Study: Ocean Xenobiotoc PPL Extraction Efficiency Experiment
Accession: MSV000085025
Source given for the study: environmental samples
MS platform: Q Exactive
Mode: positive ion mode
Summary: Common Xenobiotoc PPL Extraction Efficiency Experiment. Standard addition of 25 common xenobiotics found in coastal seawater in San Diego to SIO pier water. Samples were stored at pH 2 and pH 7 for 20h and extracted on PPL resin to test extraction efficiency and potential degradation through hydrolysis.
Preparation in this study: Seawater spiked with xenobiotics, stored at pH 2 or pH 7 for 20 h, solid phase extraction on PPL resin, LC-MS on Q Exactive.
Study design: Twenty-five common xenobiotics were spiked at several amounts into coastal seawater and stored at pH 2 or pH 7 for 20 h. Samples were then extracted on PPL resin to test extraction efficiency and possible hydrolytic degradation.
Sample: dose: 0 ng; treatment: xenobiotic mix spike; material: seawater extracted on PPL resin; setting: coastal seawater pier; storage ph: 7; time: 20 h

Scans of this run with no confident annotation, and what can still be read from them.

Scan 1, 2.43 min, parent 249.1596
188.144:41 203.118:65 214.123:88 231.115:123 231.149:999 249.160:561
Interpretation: Assigned ions: 231.149 C14H19N2O+, 214.123 C14H16NO+, 203.118 C12H15N2O+, 188.144 C13H18N+. Likely formula C14H20N2O2 ([M+H]+, ion C14H21N2O2+).

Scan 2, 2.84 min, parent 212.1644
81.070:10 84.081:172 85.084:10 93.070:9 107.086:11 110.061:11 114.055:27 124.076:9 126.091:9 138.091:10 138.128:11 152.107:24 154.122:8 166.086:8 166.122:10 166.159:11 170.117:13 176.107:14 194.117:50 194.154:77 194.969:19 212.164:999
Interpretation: Peaks explained: 194.154 C12H20NO+, 114.055 C5H8NO2+, 84.081 C5H10N+. Likely formula C12H21NO2 ([M+H]+, ion C12H22NO2+).

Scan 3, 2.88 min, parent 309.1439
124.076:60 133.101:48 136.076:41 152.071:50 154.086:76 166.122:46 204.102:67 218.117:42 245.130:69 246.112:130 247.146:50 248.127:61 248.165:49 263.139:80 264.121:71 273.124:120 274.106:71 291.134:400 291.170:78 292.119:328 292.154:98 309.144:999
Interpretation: Assigned ions: 292.119 C15H18NO5+, 273.124 C15H17N2O3+, 204.102 C12H14NO2+, 154.086 C8H12NO2+, 152.071 C8H10NO2+, 124.076 C7H10NO+. Ion formula C15H21N2O5+; adduct and structure open.

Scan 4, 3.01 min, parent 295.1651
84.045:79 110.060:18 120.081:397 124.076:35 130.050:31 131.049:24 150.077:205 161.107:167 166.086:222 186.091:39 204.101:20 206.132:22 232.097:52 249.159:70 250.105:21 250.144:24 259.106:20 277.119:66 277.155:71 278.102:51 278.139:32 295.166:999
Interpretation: Peaks explained: 166.086 C9H12NO2+, 120.081 C8H10N+. Best ion formula, uncertain: C15H23N2O4+.

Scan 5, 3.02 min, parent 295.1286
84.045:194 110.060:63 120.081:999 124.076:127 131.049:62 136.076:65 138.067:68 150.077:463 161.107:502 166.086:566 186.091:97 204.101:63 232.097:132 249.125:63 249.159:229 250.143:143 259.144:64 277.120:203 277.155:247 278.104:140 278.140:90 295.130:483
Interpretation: Peaks explained: 166.086 C9H12NO2+, 161.107 C10H13N2+, 150.077 C5H12NO4+, 120.081 C8H10N+. Likely Glutamylphenylalanine, NC(CCC(=O)NC(Cc1ccccc1)C(=O)O)C(=O)O (C14H18N2O5, [M+H]+). Likely class: Carboxylic acids and derivatives.
Chance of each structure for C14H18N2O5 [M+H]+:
- Glutamylphenylalanine, NC(CCC(=O)NC(Cc1ccccc1)C(=O)O)C(=O)O 0.74
- none of these 0.26

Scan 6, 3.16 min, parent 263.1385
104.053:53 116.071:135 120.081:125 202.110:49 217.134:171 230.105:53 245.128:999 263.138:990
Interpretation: Ranked ion formulas (unconfirmed): C14H19N2O3+ (57% of fragment height). Top candidate: [M+H]+ of C14H18N2O3. Under C14H19N2O3+: fragment formulas: 245.128 C14H17N2O2+, 217.134 C13H17N2O+, 116.071 C5H10NO2+. Losses from the precursor: H2O to 245.128, CH2O2 to 217.134.

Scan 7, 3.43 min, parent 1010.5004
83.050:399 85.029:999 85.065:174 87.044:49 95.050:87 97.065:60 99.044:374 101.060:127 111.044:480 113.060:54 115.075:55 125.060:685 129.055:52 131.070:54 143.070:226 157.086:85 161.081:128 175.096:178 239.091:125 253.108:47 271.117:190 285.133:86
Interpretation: Small ions: 125.060 C7H9O2+, 111.044 C6H7O2+, 85.029 C4H5O2+.

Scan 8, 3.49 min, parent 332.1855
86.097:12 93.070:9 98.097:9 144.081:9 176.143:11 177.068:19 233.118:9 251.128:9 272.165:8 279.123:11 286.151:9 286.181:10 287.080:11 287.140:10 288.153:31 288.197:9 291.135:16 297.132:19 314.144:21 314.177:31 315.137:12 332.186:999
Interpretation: Best ion formula, uncertain: C19H26NO4+. May be an in-source fragment.
